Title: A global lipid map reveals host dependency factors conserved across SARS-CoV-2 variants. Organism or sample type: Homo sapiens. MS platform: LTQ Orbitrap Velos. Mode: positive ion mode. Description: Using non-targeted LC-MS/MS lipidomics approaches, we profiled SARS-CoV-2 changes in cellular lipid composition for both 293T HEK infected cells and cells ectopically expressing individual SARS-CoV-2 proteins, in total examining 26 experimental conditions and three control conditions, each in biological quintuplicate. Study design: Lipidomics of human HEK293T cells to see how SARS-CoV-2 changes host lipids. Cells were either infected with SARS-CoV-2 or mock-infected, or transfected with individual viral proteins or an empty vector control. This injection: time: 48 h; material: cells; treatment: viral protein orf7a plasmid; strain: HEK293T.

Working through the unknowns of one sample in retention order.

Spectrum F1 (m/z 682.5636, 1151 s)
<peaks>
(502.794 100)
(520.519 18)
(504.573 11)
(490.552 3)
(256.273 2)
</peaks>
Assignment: Tentative composition C40H76NO7+. Some main peaks are unassigned, so the spectrum may be mixed.

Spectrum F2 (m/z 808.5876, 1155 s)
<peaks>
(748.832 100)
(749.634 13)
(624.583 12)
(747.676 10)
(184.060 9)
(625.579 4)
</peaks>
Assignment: Tentative composition C46H83NO8P+. Some main peaks are unassigned, so the spectrum may be mixed.

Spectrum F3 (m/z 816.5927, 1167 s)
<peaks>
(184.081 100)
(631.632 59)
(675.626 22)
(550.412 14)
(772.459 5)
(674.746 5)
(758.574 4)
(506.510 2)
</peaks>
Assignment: Tentative composition C48H83NO7P+. This scan alone may not settle the call.

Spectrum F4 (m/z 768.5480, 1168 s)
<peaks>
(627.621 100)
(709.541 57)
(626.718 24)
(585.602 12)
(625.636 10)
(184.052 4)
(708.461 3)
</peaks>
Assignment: Composition C43H77NO8P+; not identified further. The selected precursor is its M+2 isotope peak.

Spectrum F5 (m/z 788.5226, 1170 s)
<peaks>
(647.504 100)
(164.009 51) <C2H8NNaO4P+>
(625.522 28) <C41H69O4+>
(120.967 27)
(745.481 14) <C41H71NaO8P+>
(339.291 9) <C21H39O3+>
(184.074 8)
(463.224 6) <C23H37NaO6P+>
(665.514 4)
(145.998 4)
(788.524 3) <C43H76NNaO8P+ (precursor)>
(441.240 3)
(459.250 3)
</peaks>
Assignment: Tentative composition C43H76NNaO8P+. Class: Glycerophospholipids.

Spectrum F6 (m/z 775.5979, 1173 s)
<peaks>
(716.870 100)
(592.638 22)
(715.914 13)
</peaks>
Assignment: Tentative composition C42H84N2O8P+. Some main peaks are unassigned, so the spectrum may be mixed.

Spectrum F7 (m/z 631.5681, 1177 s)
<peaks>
(341.306 100) <C21H41O3+>
(95.086 99) <C7H11+>
(109.102 56) <C8H13+>
(631.569 48) <C41H75O4+ (precursor)>
(97.102 30) <C7H13+>
(123.117 27) <C9H15+>
(97.065 19) <C6H9O+>
(121.102 18) <C9H13+>
(161.133 17) <C12H17+>
(111.117 14) <C8H15+>
(137.133 12) <C10H17+>
(93.070 12) <C7H9+>
(395.317 12) <C24H43O4+>
(133.102 12) <C10H13+>
(135.117 11) <C10H15+>
(107.086 11) <C8H11+>
(273.259 10) <C20H33+>
(119.086 10) <C9H11+>
(147.118 9) <C11H15+>
(267.269 9) <C18H35O+>
(175.149 8) <C13H19+>
(151.149 7) <C11H19+>
(91.055 5) <C7H7+>
(105.070 5) <C8H9+>
(149.133 4) <C11H17+>
(191.180 4) <C14H23+>
(207.211 4) <C15H27+>
(125.133 4)
(285.280 4)
(249.258 4)
(165.165 4)
(339.290 3)
(177.165 3)
(291.271 3)
(205.195 3)
(189.164 3)
</peaks>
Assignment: C41H75O4+; most likely C41H76O5 as [M+H-H2O]+. No structure assigned. Class: Glycerolipids.

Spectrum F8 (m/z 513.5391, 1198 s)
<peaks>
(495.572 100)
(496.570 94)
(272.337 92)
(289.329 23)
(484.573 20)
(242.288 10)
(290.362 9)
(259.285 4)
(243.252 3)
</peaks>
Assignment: Likely inorganic or metal-containing ion.
